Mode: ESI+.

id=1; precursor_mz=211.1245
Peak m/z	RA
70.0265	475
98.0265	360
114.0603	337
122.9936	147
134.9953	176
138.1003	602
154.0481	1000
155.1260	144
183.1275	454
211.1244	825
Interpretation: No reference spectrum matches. No confident formula. Elutes at 3 s.

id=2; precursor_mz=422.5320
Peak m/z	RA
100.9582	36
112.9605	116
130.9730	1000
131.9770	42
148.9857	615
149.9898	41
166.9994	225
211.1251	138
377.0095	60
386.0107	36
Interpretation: Likely inorganic or metal-containing ion. Elutes at 3 s.

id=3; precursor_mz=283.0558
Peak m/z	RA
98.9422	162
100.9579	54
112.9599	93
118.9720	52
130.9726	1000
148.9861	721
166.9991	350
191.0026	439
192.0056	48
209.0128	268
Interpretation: Likely inorganic or metal-containing ion. Elutes at 36 s.

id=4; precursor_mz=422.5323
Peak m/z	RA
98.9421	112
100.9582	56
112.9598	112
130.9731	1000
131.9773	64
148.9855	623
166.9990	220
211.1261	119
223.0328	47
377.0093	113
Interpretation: Likely inorganic or metal-containing ion. Elutes at 37 s.

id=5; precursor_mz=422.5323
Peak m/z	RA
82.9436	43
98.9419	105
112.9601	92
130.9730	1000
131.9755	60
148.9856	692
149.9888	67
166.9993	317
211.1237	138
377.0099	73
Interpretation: Likely inorganic or metal-containing ion. Elutes at 73 s.

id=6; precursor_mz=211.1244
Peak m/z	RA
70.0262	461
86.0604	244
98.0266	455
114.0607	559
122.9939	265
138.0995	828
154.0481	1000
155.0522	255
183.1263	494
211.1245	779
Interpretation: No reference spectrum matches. No confident formula. Elutes at 80 s.

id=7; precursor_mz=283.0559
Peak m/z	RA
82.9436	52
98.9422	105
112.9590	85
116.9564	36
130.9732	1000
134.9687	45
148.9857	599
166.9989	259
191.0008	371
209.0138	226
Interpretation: Likely inorganic or metal-containing ion. Elutes at 85 s.

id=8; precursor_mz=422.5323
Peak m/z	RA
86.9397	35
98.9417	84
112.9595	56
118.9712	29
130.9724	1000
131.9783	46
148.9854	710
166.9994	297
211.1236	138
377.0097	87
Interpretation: Likely inorganic or metal-containing ion. Elutes at 110 s.

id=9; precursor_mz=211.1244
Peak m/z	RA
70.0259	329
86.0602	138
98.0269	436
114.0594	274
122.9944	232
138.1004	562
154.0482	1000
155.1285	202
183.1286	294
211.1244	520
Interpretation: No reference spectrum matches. No confident formula. Losses from the precursor: CO to 183.1286. Elutes at 116 s.

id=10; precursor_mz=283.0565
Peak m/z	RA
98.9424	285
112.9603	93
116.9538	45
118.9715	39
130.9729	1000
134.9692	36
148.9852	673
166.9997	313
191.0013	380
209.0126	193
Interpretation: Likely inorganic or metal-containing ion. Elutes at 138 s.

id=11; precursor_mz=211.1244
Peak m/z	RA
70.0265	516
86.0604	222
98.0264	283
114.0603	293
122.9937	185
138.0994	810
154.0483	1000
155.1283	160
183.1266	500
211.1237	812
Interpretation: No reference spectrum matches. No confident formula. Elutes at 147 s.

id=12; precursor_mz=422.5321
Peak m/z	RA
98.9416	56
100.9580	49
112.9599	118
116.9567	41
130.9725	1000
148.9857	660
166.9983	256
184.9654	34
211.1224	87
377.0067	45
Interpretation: Likely inorganic or metal-containing ion. Elutes at 151 s.

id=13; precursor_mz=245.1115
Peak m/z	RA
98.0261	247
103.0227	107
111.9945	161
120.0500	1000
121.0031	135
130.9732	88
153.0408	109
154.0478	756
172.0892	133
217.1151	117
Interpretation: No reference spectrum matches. No confident formula. Losses from the precursor: CO to 217.1151, C3H9NO2 to 154.0478. Elutes at 175 s.

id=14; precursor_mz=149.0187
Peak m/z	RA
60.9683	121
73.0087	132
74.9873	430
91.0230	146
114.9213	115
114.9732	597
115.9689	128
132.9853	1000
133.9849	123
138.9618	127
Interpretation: Likely inorganic or metal-containing ion. Elutes at 177 s.

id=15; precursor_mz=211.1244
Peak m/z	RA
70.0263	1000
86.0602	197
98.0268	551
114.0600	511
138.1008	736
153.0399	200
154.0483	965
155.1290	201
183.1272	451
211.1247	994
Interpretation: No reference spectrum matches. No confident formula. Elutes at 183 s.

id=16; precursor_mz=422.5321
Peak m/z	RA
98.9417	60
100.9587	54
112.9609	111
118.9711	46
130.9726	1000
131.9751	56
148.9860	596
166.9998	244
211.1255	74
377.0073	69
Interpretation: Likely inorganic or metal-containing ion. Elutes at 189 s.

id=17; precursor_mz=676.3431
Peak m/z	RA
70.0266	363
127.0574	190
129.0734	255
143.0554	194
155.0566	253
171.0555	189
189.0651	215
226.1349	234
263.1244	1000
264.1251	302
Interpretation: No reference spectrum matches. No confident formula. Elutes at 200 s.

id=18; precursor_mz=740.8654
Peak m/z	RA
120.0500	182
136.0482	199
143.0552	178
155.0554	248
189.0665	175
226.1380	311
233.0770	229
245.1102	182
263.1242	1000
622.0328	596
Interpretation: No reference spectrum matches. No confident formula. Elutes at 202 s.

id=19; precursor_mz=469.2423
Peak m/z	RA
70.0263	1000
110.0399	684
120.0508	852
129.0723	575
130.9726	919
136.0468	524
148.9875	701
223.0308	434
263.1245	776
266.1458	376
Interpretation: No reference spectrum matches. No confident formula. Elutes at 214 s.

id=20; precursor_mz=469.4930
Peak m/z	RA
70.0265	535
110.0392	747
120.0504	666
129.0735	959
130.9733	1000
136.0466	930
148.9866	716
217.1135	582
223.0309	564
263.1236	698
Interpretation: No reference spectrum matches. No confident formula. Elutes at 220 s.

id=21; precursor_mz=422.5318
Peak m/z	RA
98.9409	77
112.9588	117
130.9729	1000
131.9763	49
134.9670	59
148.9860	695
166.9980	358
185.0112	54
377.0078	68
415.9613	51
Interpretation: Likely inorganic or metal-containing ion. Elutes at 222 s.

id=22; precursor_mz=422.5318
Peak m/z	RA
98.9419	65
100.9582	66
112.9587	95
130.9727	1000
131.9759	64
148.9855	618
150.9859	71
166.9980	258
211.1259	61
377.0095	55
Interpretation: Likely inorganic or metal-containing ion. Elutes at 271 s.

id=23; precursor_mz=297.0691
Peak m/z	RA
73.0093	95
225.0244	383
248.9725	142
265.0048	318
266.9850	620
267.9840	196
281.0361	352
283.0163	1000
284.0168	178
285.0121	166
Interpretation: Likely metal adduct ion. A better scan would help confirm this. Elutes at 286 s.

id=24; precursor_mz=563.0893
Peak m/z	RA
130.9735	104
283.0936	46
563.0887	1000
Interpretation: Likely inorganic or metal-containing ion. A better scan would help confirm this. Elutes at 304 s.

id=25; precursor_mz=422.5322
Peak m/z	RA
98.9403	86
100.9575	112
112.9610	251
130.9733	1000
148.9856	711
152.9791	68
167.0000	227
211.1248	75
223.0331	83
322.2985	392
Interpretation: Likely inorganic or metal-containing ion. Elutes at 306 s.

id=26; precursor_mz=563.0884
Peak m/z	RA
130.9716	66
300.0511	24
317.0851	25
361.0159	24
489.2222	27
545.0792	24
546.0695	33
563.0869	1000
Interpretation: Likely inorganic or metal-containing ion. A better scan would help confirm this. Elutes at 310 s.

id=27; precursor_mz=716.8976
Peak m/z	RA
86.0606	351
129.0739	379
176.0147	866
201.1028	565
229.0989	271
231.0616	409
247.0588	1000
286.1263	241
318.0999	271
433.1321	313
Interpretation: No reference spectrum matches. No confident formula. Elutes at 312 s.

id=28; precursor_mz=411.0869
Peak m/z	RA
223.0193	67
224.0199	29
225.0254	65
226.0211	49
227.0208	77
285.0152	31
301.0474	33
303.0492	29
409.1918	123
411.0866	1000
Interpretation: Likely inorganic or metal-containing ion. A better scan would help confirm this. Elutes at 319 s.

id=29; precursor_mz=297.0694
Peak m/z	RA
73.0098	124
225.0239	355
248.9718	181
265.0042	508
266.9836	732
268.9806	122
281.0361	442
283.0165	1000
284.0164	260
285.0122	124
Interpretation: Likely metal adduct ion. Elutes at 319 s.

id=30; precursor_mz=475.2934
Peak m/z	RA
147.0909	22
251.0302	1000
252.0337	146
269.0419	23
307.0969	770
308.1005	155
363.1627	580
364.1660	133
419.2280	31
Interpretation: Tentative composition C26H35N8O+. This ion alone may not settle the call. Much of the strong signal is not assigned to this ion. Elutes at 341 s.

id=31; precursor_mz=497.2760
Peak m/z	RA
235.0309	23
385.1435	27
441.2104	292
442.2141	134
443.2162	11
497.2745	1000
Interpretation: Tentative composition C26H34N8NaO+. A better scan would help confirm this. Elutes at 342 s.

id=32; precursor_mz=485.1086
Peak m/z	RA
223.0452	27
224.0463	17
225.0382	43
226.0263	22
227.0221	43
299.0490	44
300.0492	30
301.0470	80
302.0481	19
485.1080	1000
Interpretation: Likely siloxane background ion. A better scan would help confirm this. Elutes at 348 s.

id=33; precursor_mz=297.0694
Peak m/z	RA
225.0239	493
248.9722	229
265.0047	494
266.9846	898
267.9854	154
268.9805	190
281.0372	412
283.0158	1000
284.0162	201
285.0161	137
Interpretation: Likely metal adduct ion. Elutes at 348 s.

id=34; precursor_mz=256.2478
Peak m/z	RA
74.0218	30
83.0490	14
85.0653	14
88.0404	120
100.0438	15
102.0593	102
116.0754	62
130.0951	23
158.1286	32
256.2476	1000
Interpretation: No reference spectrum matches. No confident formula. Elutes at 353 s.

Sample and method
Acquired on: impact HD
Preparation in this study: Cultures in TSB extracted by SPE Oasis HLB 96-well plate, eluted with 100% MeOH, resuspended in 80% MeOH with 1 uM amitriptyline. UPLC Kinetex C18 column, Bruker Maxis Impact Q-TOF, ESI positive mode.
Sample: run type: pooled QC
Title: Human Skin Microbiome Isolates
